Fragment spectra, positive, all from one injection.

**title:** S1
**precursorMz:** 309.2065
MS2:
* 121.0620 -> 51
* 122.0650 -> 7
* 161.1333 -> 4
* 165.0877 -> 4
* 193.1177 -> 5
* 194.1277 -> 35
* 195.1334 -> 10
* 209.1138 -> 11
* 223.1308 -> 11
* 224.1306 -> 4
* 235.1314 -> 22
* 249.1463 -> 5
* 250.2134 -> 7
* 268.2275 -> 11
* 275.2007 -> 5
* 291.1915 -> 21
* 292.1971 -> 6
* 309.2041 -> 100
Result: Ion formula probably C16H30NaO4+. Confidence 0.63. RT 285 s.
Peak formulas, by exact mass: 309.2041 C16H30NaO4+ (precursor) | 291.1915 C16H28NaO3+ (loss of H2O) | 249.1463 C13H22NaO3+ (loss of C3H8O) | 235.1314 C12H20NaO3+ (loss of C4H10O) | 223.1308 C11H20NaO3+ (loss of C5H10O) | 209.1138 C10H18NaO3+ | 165.0877 C8H14NaO2+ | 161.1333 C12H17+ | 121.0620 C6H10NaO+

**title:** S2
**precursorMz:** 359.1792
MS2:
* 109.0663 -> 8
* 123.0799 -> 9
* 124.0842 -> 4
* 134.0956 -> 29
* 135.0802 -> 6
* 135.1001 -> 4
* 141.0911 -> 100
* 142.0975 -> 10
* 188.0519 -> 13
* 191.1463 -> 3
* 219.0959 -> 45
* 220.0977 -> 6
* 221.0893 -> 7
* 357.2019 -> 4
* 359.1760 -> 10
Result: Tentatively COC(=CC(=O)N(C)C(Cc1ccccc1)c1nccs1)CC(C)C (C20H26N2O2S, [M+H]+). Likely class: Benzene and substituted derivatives. Confidence 0.55. RT 287 s.
Peak formulas, by exact mass: 359.1760 C20H27N2O2S+ (precursor) | 219.0959 C12H15N2S+ | 188.0519 C11H10NS+ | 141.0911 C8H13O2+ | 135.0802 C9H11O+ | 134.0956 C9H12N+ | 123.0799 C8H11O+
Candidates for C20H26N2O2S [M+H]+, with the chance of each: COC(=CC(=O)N(C)C(Cc1ccccc1)c1nccs1)CC(C)C (0.55) | not listed (0.45)

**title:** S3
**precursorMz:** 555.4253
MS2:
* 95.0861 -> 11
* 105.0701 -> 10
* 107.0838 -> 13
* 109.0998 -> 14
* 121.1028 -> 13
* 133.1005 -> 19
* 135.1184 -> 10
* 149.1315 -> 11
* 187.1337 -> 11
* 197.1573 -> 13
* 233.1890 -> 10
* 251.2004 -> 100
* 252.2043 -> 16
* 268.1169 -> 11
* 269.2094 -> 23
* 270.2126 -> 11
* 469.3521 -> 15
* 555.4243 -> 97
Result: Ion formula probably C32H59O7+. Confidence 0.53. RT 288 s.
Peak formulas, by exact mass: 555.4243 C32H59O7+ (precursor) | 469.3521 C27H49O6+ (loss of C5H10O) | 269.2094 C16H29O3+ | 251.2004 C16H27O2+ | 233.1890 C16H25O+ | 187.1337 C10H19O3+ | 149.1315 C11H17+ | 133.1005 C10H13+ | 105.0701 C8H9+ | 95.0861 C7H11+
Candidates for C32H58O7 [M+H]+, with the chance of each: CCCCC1CCC2(CCC(C)C(CCC(C)CCC(O)C(C)CCC(=O)O)O2)OC1CCC(C)CC(=O)O (0.14) | CC(=O)OC(CCC(C)=CCCC=C(C)CCC=C(C)CCC(O)C(C)(C)O)C(C)(O)CCC(O)C(C)(C)O (0.05) | CC(=O)OC(CCC(C)(O)C(O)CCC=C(C)CCC=C(C)CCC=C(C)C)C(C)(O)CCC(O)C(C)(C)O (0.03) | not listed (0.78)

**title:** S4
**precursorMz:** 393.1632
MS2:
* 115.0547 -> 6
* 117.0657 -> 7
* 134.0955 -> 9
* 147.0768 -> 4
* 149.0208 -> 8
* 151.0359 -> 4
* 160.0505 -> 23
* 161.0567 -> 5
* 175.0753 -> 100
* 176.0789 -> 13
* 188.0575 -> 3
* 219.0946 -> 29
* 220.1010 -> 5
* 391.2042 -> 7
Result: Ion formula probably C23H25N2O2S+. Confidence 0.53. RT 289 s.
Peak formulas, by exact mass: 219.0946 C12H15N2S+ | 175.0753 C11H11O2+ | 134.0955 C9H12N+ | 117.0657 C4H9N2O2+ | 115.0547 C9H7+

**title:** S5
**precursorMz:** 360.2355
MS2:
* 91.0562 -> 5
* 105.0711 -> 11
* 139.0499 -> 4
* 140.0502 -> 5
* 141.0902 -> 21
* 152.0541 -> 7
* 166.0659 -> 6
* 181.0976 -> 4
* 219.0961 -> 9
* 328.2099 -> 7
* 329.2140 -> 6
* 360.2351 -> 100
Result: Ion formula probably C22H34NOS+. A better scan would help confirm this. RT 295 s.

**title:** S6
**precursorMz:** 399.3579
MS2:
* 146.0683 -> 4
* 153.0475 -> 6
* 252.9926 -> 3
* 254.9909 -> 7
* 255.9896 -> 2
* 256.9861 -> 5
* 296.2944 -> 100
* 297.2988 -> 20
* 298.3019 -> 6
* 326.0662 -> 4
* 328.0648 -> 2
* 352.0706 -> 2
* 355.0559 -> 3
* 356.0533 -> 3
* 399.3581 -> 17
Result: Likely pendecamaine, CCCCCCCCCCCCCCCC(=O)NCCC[N+](C)(C)CC(=O)[O-] or a close isomer (C23H46N2O3, [M+H]+). A better scan would help confirm this. Confidence 0.76. RT 298 s.
Peak formulas, by exact mass: 399.3581 C23H47N2O3+ (precursor) | 296.2944 C19H38NO+
Candidates for C23H46N2O3 [M+H]+, with the chance of each: pendecamaine, CCCCCCCCCCCCCCCC(=O)NCCC[N+](C)(C)CC(=O)[O-] (0.76) | not listed (0.24)

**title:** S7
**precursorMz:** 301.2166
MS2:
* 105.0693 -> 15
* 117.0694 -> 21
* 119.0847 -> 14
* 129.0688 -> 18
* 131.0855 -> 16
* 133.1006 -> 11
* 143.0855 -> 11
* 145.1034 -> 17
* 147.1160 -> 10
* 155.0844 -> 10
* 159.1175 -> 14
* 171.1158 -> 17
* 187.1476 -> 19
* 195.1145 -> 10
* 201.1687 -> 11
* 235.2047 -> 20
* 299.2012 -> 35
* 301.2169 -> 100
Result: The ion is C20H29O2+. Confidence 1.00. RT 305 s.
Peak formulas, by exact mass: 301.2169 C20H29O2+ (precursor) | 235.2047 C16H27O+ (loss of C4H2O) | 187.1476 C14H19+ | 171.1158 C13H15+ | 159.1175 C12H15+ | 155.0844 C12H11+ | 147.1160 C11H15+ | 143.0855 C11H11+ | 133.1006 C10H13+ | 131.0855 C10H11+ | 129.0688 C10H9+ | 119.0847 C9H11+ | 117.0694 C9H9+ | 105.0693 C8H9+

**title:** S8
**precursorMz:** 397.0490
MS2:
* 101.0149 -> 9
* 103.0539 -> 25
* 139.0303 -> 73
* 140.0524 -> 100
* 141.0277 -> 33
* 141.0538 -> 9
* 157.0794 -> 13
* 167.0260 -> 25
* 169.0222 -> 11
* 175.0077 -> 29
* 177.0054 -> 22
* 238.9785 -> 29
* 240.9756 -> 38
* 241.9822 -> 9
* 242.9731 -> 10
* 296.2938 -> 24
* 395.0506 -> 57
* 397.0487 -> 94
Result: Ion formula probably C16H22Cl3N2OS+. The selected precursor is its M+2 isotope peak. Confidence 0.51. RT 317 s.

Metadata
Source: Cyanobacteria
Acquired on: maXis
Study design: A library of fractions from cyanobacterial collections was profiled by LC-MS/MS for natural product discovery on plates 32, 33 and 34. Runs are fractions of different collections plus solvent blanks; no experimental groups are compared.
Project: Cyanobacteria Plate 32 33 34
